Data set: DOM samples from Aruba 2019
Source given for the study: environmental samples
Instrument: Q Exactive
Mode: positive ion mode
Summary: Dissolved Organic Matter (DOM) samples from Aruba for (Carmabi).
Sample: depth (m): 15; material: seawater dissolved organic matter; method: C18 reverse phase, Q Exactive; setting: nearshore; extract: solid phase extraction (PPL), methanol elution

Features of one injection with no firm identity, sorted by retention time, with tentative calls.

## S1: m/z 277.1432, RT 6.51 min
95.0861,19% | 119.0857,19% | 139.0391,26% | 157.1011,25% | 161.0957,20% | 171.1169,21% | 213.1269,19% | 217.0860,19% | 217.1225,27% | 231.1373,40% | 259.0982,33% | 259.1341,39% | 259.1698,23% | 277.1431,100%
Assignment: The ion is C16H21O4+.
Peaks: m/z 277.1431 C16H21O4+ precursor; m/z 259.1341 C16H19O3+ (H2O lost); m/z 217.1225 C14H17O2+ (C2H4O2 lost); m/z 217.0860 C13H13O3+ (C3H8O lost); m/z 213.1269 C15H17O+ (CH2O2 + H2O lost); m/z 171.1169 C13H15+; m/z 161.0957 C11H13O+; m/z 157.1011 C12H13+; m/z 139.0391 C7H7O3+; m/z 119.0857 C9H11+; m/z 95.0861 C7H11+

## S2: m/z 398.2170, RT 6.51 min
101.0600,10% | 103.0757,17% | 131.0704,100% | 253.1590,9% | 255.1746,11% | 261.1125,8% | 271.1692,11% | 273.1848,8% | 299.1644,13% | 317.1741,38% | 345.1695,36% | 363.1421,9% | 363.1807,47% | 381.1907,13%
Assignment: C20H32NO7+; most likely C20H28O7 as [M+NH4]+. No structure assigned. A better scan would help confirm this.
Peaks: m/z 381.1907 C20H29O7+ (NH3 lost); m/z 363.1807 C20H27O6+ (H2O + NH3 lost); m/z 345.1695 C20H25O5+ (2 H2O + NH3 lost); m/z 299.1644 C19H23O3+ (CH9NO4 lost); m/z 273.1848 C18H25O2+; m/z 271.1692 C18H23O2+; m/z 255.1746 C18H23O+; m/z 253.1590 C18H21O+; m/z 131.0704 C6H11O3+; m/z 103.0757 C5H11O2+; m/z 101.0600 C5H9O2+

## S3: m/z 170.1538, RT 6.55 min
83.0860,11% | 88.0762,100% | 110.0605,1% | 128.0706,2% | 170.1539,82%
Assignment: C10H20NO+; most likely C10H19NO as [M+H]+. No structure assigned.
Peaks: m/z 170.1539 C10H20NO+ precursor; m/z 88.0762 C4H10NO+ (C6H10 lost); m/z 83.0860 C6H11+ (C4H9NO lost)

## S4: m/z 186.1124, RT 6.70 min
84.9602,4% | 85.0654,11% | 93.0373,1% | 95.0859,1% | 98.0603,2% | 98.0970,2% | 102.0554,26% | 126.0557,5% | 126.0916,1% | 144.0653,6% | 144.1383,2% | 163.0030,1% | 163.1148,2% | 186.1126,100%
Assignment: C9H16NO3+; most likely C9H15NO3 as [M+H]+. No structure assigned.
Peaks: m/z 186.1126 C9H16NO3+ precursor; m/z 144.0653 C6H10NO3+ (C3H6 lost); m/z 126.0916 C7H12NO+ (C2H4O2 lost); m/z 126.0557 C6H8NO2+ (C3H8O lost); m/z 102.0554 C4H8NO2+ (C5H8O lost); m/z 98.0970 C6H12N+ (C3H4O3 lost); m/z 98.0603 C5H8NO+ (C4H8O2 lost); m/z 95.0859 C7H11+ (C2H5NO3 lost); m/z 85.0654 C5H9O+

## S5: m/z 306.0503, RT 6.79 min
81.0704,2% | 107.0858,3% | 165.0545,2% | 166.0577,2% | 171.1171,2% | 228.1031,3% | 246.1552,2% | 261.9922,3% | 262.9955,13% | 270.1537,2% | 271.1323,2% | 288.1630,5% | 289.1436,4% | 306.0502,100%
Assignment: By mass alone: 81.0704 C6H9+.

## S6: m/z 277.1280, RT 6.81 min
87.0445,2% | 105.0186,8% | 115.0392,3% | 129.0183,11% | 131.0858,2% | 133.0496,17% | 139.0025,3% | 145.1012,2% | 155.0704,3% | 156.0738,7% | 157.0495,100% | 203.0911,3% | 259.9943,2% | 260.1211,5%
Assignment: Tentatively Triethyl citrate, CCOC(=O)CC(O)(CC(=O)OCC)C(=O)OCC (C12H20O7, [M+H]+).
Structure candidates for C12H20O7 [M+H]+, most likely first: 0.61 Triethyl citrate, CCOC(=O)CC(O)(CC(=O)OCC)C(=O)OCC; 0.39 something else
Peaks: m/z 157.0495 C7H9O4+; m/z 133.0496 C5H9O4+; m/z 129.0183 C5H5O4+; m/z 105.0186 C3H5O4+

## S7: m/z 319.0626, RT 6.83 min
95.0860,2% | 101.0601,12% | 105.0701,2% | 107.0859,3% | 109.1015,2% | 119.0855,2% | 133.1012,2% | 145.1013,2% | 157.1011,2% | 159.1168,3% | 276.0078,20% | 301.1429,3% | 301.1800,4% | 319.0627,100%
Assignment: By mass alone: 157.1011 C12H13+, 145.1013 C11H13+, 133.1012 C10H13+, 119.0855 C9H11+, 109.1015 C8H13+, 107.0859 C8H11+, 105.0701 C8H9+, 101.0601 C5H9O2+, 95.0860 C7H11+.

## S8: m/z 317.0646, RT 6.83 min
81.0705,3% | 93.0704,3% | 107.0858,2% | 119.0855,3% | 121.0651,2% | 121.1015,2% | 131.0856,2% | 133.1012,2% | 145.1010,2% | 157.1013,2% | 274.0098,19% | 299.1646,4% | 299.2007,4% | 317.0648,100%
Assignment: Tentative formulas, best first: C16H18BrN2+, score 0.88. Top candidate: [M+H]+ of C16H17BrN2. Under C16H18BrN2+: peaks explained: 157.1013 C12H13+, 145.1010 C11H13+, 133.1012 C10H13+, 131.0856 C10H11+, 121.1015 C9H13+, 119.0855 C9H11+, 107.0858 C8H11+, 93.0704 C7H9+, 81.0705 C6H9+.
